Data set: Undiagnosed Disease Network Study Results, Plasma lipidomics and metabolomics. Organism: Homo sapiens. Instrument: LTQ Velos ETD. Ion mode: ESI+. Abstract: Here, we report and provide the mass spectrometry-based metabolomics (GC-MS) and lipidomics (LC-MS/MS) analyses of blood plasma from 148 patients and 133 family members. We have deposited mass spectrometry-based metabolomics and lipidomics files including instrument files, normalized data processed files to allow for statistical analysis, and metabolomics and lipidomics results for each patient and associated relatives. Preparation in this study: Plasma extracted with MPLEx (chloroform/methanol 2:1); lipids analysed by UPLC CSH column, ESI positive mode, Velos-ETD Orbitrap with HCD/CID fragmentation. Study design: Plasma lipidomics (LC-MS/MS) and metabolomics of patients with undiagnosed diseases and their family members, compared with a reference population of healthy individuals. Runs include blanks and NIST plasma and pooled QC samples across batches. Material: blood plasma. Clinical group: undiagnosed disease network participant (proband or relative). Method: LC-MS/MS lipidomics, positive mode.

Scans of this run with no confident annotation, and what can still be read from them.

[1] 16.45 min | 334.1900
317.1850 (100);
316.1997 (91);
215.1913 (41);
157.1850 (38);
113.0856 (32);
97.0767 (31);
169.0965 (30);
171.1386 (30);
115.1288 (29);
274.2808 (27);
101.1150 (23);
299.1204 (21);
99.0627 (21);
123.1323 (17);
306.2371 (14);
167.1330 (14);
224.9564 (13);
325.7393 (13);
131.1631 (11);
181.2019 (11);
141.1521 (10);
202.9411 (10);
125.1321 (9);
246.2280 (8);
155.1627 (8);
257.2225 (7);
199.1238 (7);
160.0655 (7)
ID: By mass alone: 171.1386 C10H19O2+, 125.1321 C9H17+.

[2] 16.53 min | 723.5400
540.4753 (100);
664.4676 (99) "C36H68NNaO6P+ (loss of C3H9N)";
723.5419 (23) "C39H77N2NaO6P+ precursor";
146.9819 (8) "C2H5NaO4P+"
ID: Tentatively the lipid SM 34:2;O2 (C39H77N2O6P, [M+Na]+).

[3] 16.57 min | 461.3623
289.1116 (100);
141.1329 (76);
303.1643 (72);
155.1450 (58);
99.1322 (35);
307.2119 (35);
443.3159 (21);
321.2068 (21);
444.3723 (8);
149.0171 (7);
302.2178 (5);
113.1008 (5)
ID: Composition C29H49O4+; not identified further. A better scan would help confirm this. Some main peaks are unassigned, so the spectrum may be mixed.

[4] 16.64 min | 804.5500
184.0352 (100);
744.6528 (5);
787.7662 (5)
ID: Best ion formula, uncertain: C46H79NO8P+. A better scan would help confirm this.

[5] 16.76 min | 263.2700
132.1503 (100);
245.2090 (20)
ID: Best ion formula, uncertain: C14H35N2O2+. A better scan would help confirm this. Some main peaks are unassigned, so the spectrum may be mixed.

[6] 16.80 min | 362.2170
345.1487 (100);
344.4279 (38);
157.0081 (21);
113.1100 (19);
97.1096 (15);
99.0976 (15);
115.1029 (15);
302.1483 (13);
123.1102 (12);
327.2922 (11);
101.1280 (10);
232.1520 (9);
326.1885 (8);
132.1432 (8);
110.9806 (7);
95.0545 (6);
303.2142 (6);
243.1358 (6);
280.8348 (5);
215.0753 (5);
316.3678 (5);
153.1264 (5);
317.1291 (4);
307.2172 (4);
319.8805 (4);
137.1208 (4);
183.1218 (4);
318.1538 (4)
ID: Composition C17H32NO7+; not identified further. A better scan would help confirm this.

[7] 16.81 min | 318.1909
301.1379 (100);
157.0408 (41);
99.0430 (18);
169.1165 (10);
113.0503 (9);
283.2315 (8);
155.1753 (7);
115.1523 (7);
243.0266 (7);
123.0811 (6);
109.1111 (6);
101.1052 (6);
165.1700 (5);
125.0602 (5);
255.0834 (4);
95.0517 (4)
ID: Composition C15H28NO6+; not identified further. A better scan would help confirm this. Some main peaks are unassigned, so the spectrum may be mixed.

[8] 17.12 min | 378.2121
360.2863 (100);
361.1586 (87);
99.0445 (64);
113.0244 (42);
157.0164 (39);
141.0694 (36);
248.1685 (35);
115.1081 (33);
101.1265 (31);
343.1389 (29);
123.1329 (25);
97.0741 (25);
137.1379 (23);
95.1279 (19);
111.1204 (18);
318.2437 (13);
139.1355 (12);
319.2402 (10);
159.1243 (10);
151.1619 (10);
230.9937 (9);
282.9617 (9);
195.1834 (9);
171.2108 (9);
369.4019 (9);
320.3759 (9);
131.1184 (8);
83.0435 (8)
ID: By mass alone: 171.2108 C12H27+, 159.1243 C6H15N4O+, 141.0694 C11H9+, 131.1184 C6H15N2O+, 99.0445 C5H7O2+.

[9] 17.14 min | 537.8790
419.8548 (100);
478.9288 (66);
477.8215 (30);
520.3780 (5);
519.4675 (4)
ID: Reads as inorganic or metal-containing ion. A better scan would help confirm this.

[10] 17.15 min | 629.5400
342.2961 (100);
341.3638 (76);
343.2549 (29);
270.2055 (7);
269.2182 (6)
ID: Best ion formula, uncertain: C41H71O4+. What was isolated is the M+2 isotope of that ion.

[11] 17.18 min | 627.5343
341.3054 (100) "C21H41O3+";
627.5349 (38) "C41H71O4+ precursor";
95.0853 (31) "C7H11+";
119.0855 (24) "C9H11+";
203.1796 (21) "C15H23+";
133.1012 (20) "C10H13+";
91.0540 (19) "C7H7+";
109.1011 (18) "C8H13+";
105.0697 (17) "C8H9+";
123.1169 (11) "C9H15+";
97.1010 (11) "C7H13+";
93.0697 (10) "C7H9+";
395.3157 (10) "C24H43O4+";
117.0699 (9) "C9H9+";
147.1169 (9) "C11H15+";
121.1012 (8) "C9H13+";
131.0856 (7) "C10H11+";
107.0855 (7) "C8H11+";
267.2689 (7) "C18H35O+";
111.1167 (6) "C8H15+";
145.1012 (6) "C11H13+";
157.1014 (5) "C12H13+";
269.2269 (5) "C20H29+";
135.1168 (5) "C10H15+";
161.1325 (5) "C12H17+";
171.1165 (4) "C13H15+";
175.1481 (4) "C13H19+"
ID: Best ion formula, uncertain: C41H71O4+.

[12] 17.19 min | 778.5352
595.4702 (100);
146.9819 (87) "C2H5NaO4P+";
573.4876 (47) "C37H65O4+";
719.4625 (26) "C39H69NaO8P+ (loss of C3H9N)";
778.5361 (8) "C42H78NNaO8P+ precursor";
465.2379 (6) "C23H39NaO6P+"
ID: Best ion formula, uncertain: C42H78NNaO8P+. Likely class: Glycerophospholipids.

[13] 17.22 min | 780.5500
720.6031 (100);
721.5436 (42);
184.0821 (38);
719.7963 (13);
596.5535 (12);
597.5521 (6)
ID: Best ion formula, uncertain: C44H79NO8P+.

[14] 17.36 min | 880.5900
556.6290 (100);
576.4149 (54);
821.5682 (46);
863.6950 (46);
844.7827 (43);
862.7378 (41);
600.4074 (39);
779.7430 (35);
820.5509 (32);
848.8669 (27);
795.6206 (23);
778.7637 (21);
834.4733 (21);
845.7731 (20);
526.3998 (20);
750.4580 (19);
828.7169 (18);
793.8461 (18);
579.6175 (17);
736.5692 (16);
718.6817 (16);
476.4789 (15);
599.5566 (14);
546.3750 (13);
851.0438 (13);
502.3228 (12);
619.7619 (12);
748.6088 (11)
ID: Best ion formula, uncertain: C45H87NO13P+. A better scan would help confirm this.

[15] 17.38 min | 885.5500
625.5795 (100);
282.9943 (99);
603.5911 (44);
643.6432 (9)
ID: Best ion formula, uncertain: C46H86KO11S+. This ion alone may not settle the call.

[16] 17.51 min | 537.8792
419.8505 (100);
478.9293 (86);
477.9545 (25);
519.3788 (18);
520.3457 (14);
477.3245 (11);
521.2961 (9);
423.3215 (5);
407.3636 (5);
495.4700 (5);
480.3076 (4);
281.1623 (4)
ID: Reads as inorganic or metal-containing ion. A better scan would help confirm this.

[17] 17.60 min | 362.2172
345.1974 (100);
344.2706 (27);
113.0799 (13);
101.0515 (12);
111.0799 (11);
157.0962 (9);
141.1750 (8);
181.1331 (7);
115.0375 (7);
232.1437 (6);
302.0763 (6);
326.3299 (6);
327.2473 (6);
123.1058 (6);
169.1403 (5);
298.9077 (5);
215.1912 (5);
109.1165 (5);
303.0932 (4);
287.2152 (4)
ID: Best ion formula, uncertain: C17H32NO7+. A better scan would help confirm this.

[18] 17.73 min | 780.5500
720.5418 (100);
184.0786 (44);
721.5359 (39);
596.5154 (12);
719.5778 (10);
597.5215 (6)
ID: Best ion formula, uncertain: C44H79NO8P+.

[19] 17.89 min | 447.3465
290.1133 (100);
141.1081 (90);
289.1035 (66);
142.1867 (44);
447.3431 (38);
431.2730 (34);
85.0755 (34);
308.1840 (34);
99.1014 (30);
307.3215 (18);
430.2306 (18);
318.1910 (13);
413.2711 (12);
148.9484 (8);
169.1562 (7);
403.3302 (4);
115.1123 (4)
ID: Best ion formula, uncertain: C28H47O4+. A better scan would help confirm this. Some main peaks are unassigned, so the spectrum may be mixed.
